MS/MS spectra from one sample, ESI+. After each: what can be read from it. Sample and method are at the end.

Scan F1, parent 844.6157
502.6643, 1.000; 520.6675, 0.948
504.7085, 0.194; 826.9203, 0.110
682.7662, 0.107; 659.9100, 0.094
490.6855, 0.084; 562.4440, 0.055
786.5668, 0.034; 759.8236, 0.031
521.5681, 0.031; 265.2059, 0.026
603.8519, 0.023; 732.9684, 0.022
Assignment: Composition C46H86NO12+; not identified further. A better scan would help confirm this. Much of the strong signal is not assigned to this ion. Eluted at 3109 s.

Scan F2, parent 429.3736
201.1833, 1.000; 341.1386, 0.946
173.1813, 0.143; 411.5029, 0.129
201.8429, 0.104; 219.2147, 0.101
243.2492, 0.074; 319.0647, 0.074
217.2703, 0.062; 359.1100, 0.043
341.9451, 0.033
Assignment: Reads as siloxane background ion. A better scan would help confirm this. Eluted at 3115 s.

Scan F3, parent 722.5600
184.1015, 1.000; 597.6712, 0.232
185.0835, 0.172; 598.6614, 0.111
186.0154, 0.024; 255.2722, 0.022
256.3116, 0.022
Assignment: Ranked ion formulas (unconfirmed): C39H82NO6P2+, score 0.13. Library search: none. Eluted at 3239 s.

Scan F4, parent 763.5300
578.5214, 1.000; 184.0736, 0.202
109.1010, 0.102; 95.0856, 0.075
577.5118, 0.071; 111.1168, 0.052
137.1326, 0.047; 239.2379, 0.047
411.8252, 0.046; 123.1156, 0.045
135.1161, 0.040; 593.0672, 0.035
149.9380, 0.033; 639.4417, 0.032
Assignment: Small ions: 111.1168 C8H15+, 109.1010 C8H13+, 95.0856 C7H11+. No confident formula. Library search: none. Eluted at 3103 s.

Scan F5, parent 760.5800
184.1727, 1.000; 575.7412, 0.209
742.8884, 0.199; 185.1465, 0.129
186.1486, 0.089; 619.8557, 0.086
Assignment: Tentative composition C42H83NO8P+. Much of the strong signal is not assigned to this ion. Eluted at 3147 s.

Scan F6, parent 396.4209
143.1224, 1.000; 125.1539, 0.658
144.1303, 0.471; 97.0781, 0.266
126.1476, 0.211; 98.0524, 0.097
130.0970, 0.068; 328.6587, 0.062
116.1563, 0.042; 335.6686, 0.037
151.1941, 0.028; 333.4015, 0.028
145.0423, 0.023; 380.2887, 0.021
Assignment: Tentative composition C26H54NO+. A better scan would help confirm this. Much of the strong signal is not assigned to this ion. Eluted at 3112 s.

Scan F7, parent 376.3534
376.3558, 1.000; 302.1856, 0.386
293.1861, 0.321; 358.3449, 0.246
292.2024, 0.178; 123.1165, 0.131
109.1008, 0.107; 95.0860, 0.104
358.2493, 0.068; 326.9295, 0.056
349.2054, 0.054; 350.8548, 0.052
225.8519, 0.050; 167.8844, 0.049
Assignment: Mass differences fit H2O to 358.3449. Small ions: 123.1165 C9H15+, 109.1008 C8H13+, 95.0860 C7H11+. No confident formula. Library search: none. Eluted at 3163 s.

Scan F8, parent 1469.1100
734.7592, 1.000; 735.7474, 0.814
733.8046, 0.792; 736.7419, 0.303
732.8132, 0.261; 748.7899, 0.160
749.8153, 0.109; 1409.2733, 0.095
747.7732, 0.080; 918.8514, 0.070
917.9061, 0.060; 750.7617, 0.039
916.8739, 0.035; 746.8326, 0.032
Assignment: Tentative composition C80H160NO17P2+. Much of the strong signal is not assigned to this ion. Eluted at 3169 s.

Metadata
Organism or sample type: Homo sapiens
Mass spectrometer: LTQ Orbitrap Velos
Run details: time: 36 h; material: primary human airway epithelial cells; method: lipidomics LC-MS/MS positive mode, HSS T3 column, LTQ Orbitrap Velos; treatment: icMERS-CoV infection
Study: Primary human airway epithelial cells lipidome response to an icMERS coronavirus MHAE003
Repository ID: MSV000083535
